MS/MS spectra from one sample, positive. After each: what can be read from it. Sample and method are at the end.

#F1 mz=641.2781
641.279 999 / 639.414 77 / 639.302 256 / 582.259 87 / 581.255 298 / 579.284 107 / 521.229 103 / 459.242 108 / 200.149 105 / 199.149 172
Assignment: Tentative composition C29H46NaO14+. This scan alone may not settle the call. Observed at 316 s.

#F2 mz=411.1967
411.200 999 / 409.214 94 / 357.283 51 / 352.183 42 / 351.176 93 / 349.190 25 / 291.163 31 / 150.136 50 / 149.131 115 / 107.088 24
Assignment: Losses from the precursor: C2H4O2 to 351.176. Observed at 316 s.

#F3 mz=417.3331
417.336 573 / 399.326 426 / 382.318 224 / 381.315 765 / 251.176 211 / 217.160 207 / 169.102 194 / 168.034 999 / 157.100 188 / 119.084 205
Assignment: Fragments with one fitting formula: 157.100 C12H13+. Observed at 317 s.

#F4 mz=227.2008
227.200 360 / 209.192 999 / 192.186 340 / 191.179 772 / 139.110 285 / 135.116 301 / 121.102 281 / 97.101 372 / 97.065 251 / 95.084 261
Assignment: Ion formula C14H27O2+; adduct and structure open. This scan alone may not settle the call. Observed at 317 s.

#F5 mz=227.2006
209.190 983 <C14H25O+ (loss of H2O)> / 191.180 999 / 153.128 279 <C10H17O+ (loss of C4H10O)> / 139.111 336 <C9H15O+ (loss of C5H12O)> / 135.116 287 / 121.100 269 <C9H13+ (loss of C5H14O2)> / 115.076 194 <C6H11O2+ (loss of C8H16)> / 111.079 194 / 97.102 219 <C7H13+ (loss of C7H14O2)> / 83.085 205 <C6H11+ (loss of C8H16O2)>
Assignment: Ion formula C14H27O2+; adduct and structure open. Estimated probability 1.00. Observed at 319 s.

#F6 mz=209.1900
209.190 999 <precursor> / 203.061 73 / 191.180 559 <C14H23+ (loss of H2O)> / 163.148 78 <C12H19+ (loss of C2H6O)> / 149.130 73 / 135.117 156 <C10H15+ (loss of C4H10O)> / 121.101 131 <C9H13+ (loss of C5H12O)> / 109.103 214 / 97.104 65 / 95.083 99
Assignment: Ion C14H25O+, likely [M+H-H2O]+ of C14H26O2; structure open. This scan alone may not settle the call. Estimated probability 0.74. Observed at 319 s.

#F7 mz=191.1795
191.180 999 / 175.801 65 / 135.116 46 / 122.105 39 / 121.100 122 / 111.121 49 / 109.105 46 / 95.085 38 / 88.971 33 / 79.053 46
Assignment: Ion formula C14H23+; adduct and structure open. May be an in-source fragment. Observed at 319 s.

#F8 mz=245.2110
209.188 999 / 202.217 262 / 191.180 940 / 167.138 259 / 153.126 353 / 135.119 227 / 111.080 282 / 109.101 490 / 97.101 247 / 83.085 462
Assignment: Ion C14H29O3+, likely [M+H]+ of C14H28O3; structure open. Observed at 319 s.

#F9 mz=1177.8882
787.601 73 / 786.597 265 <C44H85NO8P+> / 785.594 430 / 376.293 45 / 375.290 178 <C24H39O3+> / 359.286 43 / 358.283 370 / 357.279 999 <C24H37O2+> / 339.268 91 <C24H35O+>
Assignment: Tentative composition C71H122N2O9P+. This scan alone may not settle the call. Estimated probability 0.78. Observed at 321 s.

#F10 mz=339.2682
339.268 999 <precursor> / 322.260 132 / 321.257 435 <C24H33+ (loss of H2O)> / 243.177 48 / 241.197 53 / 227.178 75 <C17H23+ (loss of C7H12O)> / 171.116 46 <C13H15+ (loss of C11H20O)> / 159.118 43 / 121.101 45 <C9H13+> / 117.070 39 <C9H9+>
Assignment: Tentative composition C24H35O+. Estimated probability 0.80. Observed at 321 s.
Ranked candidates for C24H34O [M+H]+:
  CC12CCC3C(CCC4CC(=C5C=CC=C5)CCC43C)C1CCC2O, p=7%
  C=C1CC2C3C(CC)CC4=CC(=O)CCC4C3CCC2(C)C1C=CC, p=4%
  none of these, p=89%

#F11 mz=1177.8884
787.601 84 / 786.598 301 <C44H85NO8P+> / 785.594 477 / 376.293 46 / 375.290 192 <C24H39O3+> / 359.286 45 / 358.283 371 / 357.280 999 <C24H37O2+> / 339.268 88 <C24H35O+>
Assignment: Tentative composition C71H122N2O9P+. This scan alone may not settle the call. Estimated probability 0.78. Observed at 322 s.

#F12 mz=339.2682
339.268 999 <precursor> / 322.263 149 / 321.257 521 <C24H33+ (loss of H2O)> / 225.166 76 / 173.131 76 <C13H17+ (loss of C11H18O)> / 147.116 81 <C11H15+ (loss of C13H20O)> / 133.103 130 / 131.084 70 <C10H11+> / 121.103 98 / 119.086 65 <C9H11+>
Assignment: Tentative composition C24H35O+. Estimated probability 0.80. Observed at 322 s.
Ranked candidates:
  CC12CCC3C(CCC4CC(=C5C=CC=C5)CCC43C)C1CCC2O as [M+H]+, p=6%
  CC#CC(C)(O)C1CCC2C3CC=C4CC(O)CCC4(C)C3CCC21C as [M+H-H2O]+, p=5%
  none of these, p=89%

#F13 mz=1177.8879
787.602 78 / 786.598 309 <C44H85NO8P+> / 785.594 526 / 376.293 44 / 375.290 182 <C24H39O3+> / 359.286 40 / 358.283 341 / 357.280 999 / 339.269 78 <C24H35O+>
Assignment: Tentative composition C71H122N2O9P+. This scan alone may not settle the call. Estimated probability 0.78. Observed at 323 s.

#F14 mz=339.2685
339.269 999 <precursor> / 337.258 84 / 337.103 85 / 322.258 160 / 321.257 378 <C24H33+ (loss of H2O)> / 229.196 65 <C17H25+ (loss of C7H10O)> / 225.164 65 <C17H21+ (loss of C7H14O)> / 213.165 55 / 201.165 71 / 159.120 51
Assignment: Tentative composition C24H35O+. Estimated probability 0.55. Observed at 323 s.

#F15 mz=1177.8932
787.601 66 / 786.597 255 <C44H85NO8P+> / 785.594 500 / 375.290 133 <C24H39O3+> / 358.282 255 / 357.279 999 <C24H37O2+> / 339.268 60 <C24H35O+>
Assignment: Tentative composition C71H122N2O9P+. This scan alone may not settle the call. Estimated probability 0.77. Observed at 324 s.

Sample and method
Organism or sample type: Homo sapiens
Mass spectrometer: maXis impact HD
Extract: 90% ethanol-water
Method: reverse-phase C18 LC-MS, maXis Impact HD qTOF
Material: stool (fecal swab)
Data set: American Gut Phase 1 - Metabolomics
